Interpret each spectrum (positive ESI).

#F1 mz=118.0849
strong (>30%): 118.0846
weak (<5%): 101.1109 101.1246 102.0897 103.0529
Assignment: Tentative composition C5H12NO2+. RT 204 s. Energy setting: 7.

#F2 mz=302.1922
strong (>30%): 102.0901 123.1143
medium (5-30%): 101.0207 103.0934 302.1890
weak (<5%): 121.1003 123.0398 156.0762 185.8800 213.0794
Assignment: C15H28NO5+; most likely C15H27NO5 as [M+H]+. No structure assigned. This scan alone may not settle the call. (p = 0.89). RT 210 s. Energy setting: 22.
Ranked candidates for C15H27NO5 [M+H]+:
CC1(C)CC(OC(=O)CCC(=O)O)CC(C)(C)N1CCO (39%)
CCON1C(C)(C)CC(OC(=O)CCC(=O)O)CC1(C)C (8%)
CC(O)N1C(C)(C)CC(OC(=O)CCC(=O)O)CC1(C)C (4%)
not listed (49%)

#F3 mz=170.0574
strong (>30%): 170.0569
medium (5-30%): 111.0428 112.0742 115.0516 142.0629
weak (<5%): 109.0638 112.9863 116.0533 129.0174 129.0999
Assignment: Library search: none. Formula: undetermined. Mass differences fit CO to 142.0629. RT 211 s. Energy setting: 11.

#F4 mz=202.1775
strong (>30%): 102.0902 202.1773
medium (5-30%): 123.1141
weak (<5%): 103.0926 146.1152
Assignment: Likely 4-Hydroxy-1-(2-hydroxyethyl)-2,2,6,6-tetramethylpiperidine, CC1(C)CC(O)CC(C)(C)N1CCO (C11H23NO2, [M+H]+). (p = 0.71). RT 212 s. Energy setting: 14.
Ranked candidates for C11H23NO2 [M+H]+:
4-Hydroxy-1-(2-hydroxyethyl)-2,2,6,6-tetramethylpiperidine, CC1(C)CC(O)CC(C)(C)N1CCO (71%)
1-(2-hydroxyethyl)-2,2,5,6-tetramethylpiperidin-4-ol, CC1C(O)CC(C)(C)N(CCO)C1C (3%)
not listed (26%)

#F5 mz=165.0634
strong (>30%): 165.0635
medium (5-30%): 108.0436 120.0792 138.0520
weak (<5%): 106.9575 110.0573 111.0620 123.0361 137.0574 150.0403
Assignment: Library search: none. Formula: undetermined. Mass differences fit HCN to 138.0520. Small ions: 108.0436 C6H6NO+. RT 213 s. Energy setting: 11.

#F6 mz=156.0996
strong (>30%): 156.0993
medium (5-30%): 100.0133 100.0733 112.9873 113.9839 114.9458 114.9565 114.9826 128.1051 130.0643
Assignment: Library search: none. Formula: undetermined. Mass differences fit CO to 128.1051. RT 218 s. Energy setting: 10.

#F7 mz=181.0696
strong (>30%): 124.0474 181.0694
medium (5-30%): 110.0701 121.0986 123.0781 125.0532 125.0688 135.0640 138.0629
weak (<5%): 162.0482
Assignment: Tentative composition C7H9N4O2+. This scan alone may not settle the call. RT 220 s. Energy setting: 12.

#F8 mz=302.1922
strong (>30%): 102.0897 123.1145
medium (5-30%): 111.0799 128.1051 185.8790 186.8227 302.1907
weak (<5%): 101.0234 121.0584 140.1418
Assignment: Tentatively CC1(C)CC(OC(=O)CCC(=O)O)CC(C)(C)N1CCO or a related isomer (C15H27NO5, [M+H]+). (p = 0.51). RT 221 s. Energy setting: 22.
Ranked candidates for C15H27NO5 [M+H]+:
CC1(C)CC(OC(=O)CCC(=O)O)CC(C)(C)N1CCO (43%)
CCON1C(C)(C)CC(OC(=O)CCC(=O)O)CC1(C)C (10%)
CC(O)N1C(C)(C)CC(OC(=O)CCC(=O)O)CC1(C)C (5%)
not listed (42%)

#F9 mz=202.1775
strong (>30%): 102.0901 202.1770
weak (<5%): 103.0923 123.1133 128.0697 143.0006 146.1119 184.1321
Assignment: Tentatively 4-Hydroxy-1-(2-hydroxyethyl)-2,2,6,6-tetramethylpiperidine, CC1(C)CC(O)CC(C)(C)N1CCO (C11H23NO2, [M+H]+). Class: Piperidines. This scan alone may not settle the call. (p = 0.54). RT 224 s. Energy setting: 14.
Ranked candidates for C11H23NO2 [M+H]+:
4-Hydroxy-1-(2-hydroxyethyl)-2,2,6,6-tetramethylpiperidine, CC1(C)CC(O)CC(C)(C)N1CCO (54%)
1-(2-hydroxyethyl)-2,2,5,6-tetramethylpiperidin-4-ol, CC1C(O)CC(C)(C)N(CCO)C1C (3%)
1-hydroxy-2,2,6-trimethyl-6-propylpiperidin-4-ol, CCCC1(C)CC(O)CC(C)(C)N1O (3%)
not listed (40%)

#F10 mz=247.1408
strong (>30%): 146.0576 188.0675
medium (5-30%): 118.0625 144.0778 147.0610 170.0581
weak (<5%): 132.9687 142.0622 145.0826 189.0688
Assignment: Ion formula C14H19N2O2+; adduct and structure open. This scan alone may not settle the call. Some main peaks are unassigned, so the spectrum may be mixed. RT 224 s. Energy setting: 17.

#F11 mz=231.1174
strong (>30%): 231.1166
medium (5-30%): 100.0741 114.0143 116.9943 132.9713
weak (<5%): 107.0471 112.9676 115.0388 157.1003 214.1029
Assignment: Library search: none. Formula: undetermined. Small ions: 157.1003 C12H13+. RT 227 s. Energy setting: 16.

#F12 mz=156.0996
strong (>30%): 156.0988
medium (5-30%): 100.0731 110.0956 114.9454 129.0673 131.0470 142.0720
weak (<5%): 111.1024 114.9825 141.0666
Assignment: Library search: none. Formula: undetermined. Small ions: 110.0956 C7H12N+. RT 229 s. Energy setting: 10.

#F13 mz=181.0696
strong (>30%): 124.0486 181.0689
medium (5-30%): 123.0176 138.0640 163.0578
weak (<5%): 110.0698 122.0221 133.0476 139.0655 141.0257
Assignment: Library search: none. Formula: undetermined. Mass differences fit H2O to 163.0578, HNCO to 138.0640. Small ions: 124.0486 C5H6N3O+, 123.0176 C5H3N2O2+, 110.0698 C5H8N3+. RT 232 s. Energy setting: 12.

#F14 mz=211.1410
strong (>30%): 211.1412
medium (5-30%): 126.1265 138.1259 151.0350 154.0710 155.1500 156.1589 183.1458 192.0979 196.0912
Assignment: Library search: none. Formula: undetermined. Mass differences fit CO to 183.1458. Small ions: 138.1259 C9H16N+, 126.1265 C8H16N+. RT 232 s. Energy setting: 14.

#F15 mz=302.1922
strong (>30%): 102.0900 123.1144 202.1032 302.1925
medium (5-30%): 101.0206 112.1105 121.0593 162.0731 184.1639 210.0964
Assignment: C15H28NO5+; most likely C15H27NO5 as [M+H]+. No structure assigned. This scan alone may not settle the call. (p = 0.88). RT 233 s. Energy setting: 22.
Ranked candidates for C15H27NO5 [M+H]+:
CC1(C)CC(OC(=O)CCC(=O)O)CC(C)(C)N1CCO (39%)
CCON1C(C)(C)CC(OC(=O)CCC(=O)O)CC1(C)C (8%)
CC(O)N1C(C)(C)CC(OC(=O)CCC(=O)O)CC1(C)C (4%)
not listed (49%)

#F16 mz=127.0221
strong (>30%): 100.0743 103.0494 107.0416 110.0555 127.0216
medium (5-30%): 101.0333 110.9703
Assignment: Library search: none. Formula: undetermined. RT 234 s. Energy setting: 7.7.

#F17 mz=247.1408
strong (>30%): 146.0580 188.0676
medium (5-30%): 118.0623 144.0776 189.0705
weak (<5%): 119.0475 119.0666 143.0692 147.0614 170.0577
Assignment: Ion formula C14H19N2O2+; adduct and structure open. This scan alone may not settle the call. Some main peaks are unassigned, so the spectrum may be mixed. RT 235 s. Energy setting: 17.

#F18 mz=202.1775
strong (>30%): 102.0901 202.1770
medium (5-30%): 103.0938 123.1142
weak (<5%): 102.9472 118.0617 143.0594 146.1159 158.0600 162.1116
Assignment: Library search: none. Tentative formulas, best first: C11H24NO2+ 0.18. RT 235 s. Energy setting: 14.

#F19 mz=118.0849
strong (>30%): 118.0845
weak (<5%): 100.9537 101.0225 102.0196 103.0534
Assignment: Tentative composition C5H12NO2+. RT 236 s. Energy setting: 7.

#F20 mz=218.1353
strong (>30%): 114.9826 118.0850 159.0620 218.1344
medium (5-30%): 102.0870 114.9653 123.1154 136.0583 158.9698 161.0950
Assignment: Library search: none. Formula: undetermined. Mass differences fit C3H9N to 159.0620. RT 236 s. Energy setting: 15.

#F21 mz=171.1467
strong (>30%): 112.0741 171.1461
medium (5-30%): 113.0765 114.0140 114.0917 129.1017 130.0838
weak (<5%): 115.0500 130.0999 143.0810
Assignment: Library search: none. Formula: undetermined. Mass differences fit C3H9N to 112.0741. Small ions: 129.1017 C6H13N2O+. RT 241 s. Energy setting: 11.

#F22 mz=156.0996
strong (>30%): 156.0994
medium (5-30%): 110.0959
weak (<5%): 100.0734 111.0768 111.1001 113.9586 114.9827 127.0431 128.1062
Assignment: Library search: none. Formula: undetermined. Small ions: 128.1062 C7H14NO+, 110.0959 C7H12N+. RT 241 s. Energy setting: 10.

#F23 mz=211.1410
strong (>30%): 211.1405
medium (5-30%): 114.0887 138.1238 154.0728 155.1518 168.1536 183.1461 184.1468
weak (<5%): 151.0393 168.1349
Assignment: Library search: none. Formula: undetermined. Mass differences fit CO to 183.1461, HNCO to 168.1349. RT 244 s. Energy setting: 14.

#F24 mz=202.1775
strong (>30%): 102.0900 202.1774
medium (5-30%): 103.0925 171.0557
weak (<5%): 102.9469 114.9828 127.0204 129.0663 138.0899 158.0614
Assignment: Tentatively 4-Hydroxy-1-(2-hydroxyethyl)-2,2,6,6-tetramethylpiperidine, CC1(C)CC(O)CC(C)(C)N1CCO (C11H23NO2, [M+H]+). Class: Piperidines. This scan alone may not settle the call. (p = 0.65). RT 247 s. Energy setting: 14.
Ranked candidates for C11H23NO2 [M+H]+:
4-Hydroxy-1-(2-hydroxyethyl)-2,2,6,6-tetramethylpiperidine, CC1(C)CC(O)CC(C)(C)N1CCO (65%)
1-(2-hydroxyethyl)-2,2,5,6-tetramethylpiperidin-4-ol, CC1C(O)CC(C)(C)N(CCO)C1C (3%)
not listed (32%)

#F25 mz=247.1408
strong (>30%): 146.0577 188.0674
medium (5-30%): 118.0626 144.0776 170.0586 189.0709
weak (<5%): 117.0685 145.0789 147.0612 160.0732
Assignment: Ion formula C14H19N2O2+; adduct and structure open. This scan alone may not settle the call. Some main peaks are unassigned, so the spectrum may be mixed. RT 248 s. Energy setting: 17.

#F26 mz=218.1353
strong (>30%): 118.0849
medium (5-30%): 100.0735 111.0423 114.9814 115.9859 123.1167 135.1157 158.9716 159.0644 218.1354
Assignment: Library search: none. Formula: undetermined. Small ions: 118.0849 C5H12NO2+. RT 248 s. Energy setting: 15.

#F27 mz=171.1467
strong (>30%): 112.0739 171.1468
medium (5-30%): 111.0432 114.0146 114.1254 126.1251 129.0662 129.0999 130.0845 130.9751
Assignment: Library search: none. Formula: undetermined. Mass differences fit CH3NO to 126.1251, C3H9N to 112.0739. RT 252 s. Energy setting: 11.

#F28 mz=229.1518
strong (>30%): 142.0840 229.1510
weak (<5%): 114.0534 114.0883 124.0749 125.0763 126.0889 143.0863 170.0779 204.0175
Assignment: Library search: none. Formula: undetermined. Small ions: 114.0534 C5H8NO2+. RT 254 s. Energy setting: 16.

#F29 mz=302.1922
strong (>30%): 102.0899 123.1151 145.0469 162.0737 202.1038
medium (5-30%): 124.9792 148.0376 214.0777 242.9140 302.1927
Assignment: Tentative composition C15H28NO5+. This scan alone may not settle the call. Some main peaks are unassigned, so the spectrum may be mixed. RT 257 s. Energy setting: 22.

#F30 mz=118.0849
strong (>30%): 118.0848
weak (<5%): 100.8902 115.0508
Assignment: Tentative composition C5H12NO2+. This scan alone may not settle the call. RT 259 s. Energy setting: 7.

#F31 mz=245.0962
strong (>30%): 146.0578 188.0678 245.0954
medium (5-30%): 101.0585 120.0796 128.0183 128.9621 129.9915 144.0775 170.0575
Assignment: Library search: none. Formula: undetermined. Small ions: 120.0796 C8H10N+. RT 260 s. Energy setting: 17.

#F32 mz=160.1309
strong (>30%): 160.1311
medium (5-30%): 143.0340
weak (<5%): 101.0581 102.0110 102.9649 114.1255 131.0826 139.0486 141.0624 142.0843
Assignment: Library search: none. Formula: undetermined. Mass differences fit CH2O2 to 114.1255, C3H9N to 101.0581. RT 260 s. Energy setting: 10.

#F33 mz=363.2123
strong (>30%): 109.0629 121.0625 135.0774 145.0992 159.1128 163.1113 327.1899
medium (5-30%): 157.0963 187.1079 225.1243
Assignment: Ion formula C21H31O5+; adduct and structure open. This scan alone may not settle the call. Some main peaks are unassigned, so the spectrum may be mixed. RT 261 s. Energy setting: 27.

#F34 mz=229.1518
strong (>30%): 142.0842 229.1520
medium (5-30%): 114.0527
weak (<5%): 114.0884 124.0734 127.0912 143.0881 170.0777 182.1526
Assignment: Tentatively Tmap, CC(C(=O)N1CCCC1C(=O)[O-])[N+](C)(C)C (C11H20N2O3, [M+H]+). This scan alone may not settle the call. (p = 0.66). RT 264 s. Energy setting: 16.
Ranked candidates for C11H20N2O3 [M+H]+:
Tmap, CC(C(=O)N1CCCC1C(=O)[O-])[N+](C)(C)C (66%)
not listed (34%)

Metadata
Sample origin: Homo sapiens
Mass spectrometer: Agilent 6550 QTOF
Sample: method: RPLC positive mode; material: follicular fluid; sample source: Follicular fluid; fertility status: Control
Dataset: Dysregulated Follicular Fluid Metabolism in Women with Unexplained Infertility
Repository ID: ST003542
